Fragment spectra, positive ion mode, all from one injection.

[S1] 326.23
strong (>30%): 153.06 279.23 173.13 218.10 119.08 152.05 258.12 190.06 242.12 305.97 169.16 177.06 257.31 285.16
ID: Ion formula probably C18H32NO4+. RT = 531 s

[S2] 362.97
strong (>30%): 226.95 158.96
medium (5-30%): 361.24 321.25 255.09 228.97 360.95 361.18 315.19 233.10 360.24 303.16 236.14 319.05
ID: Reads as inorganic or metal-containing ion. This scan alone may not settle the call. RT = 722 s

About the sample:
Sample origin: Cyanobacteria
MS platform: maXis
Preparation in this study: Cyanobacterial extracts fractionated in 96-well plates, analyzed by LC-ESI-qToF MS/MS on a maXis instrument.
Method: LC-ESI-qToF MS/MS, maXis
Project: Cyanobacteria
Repository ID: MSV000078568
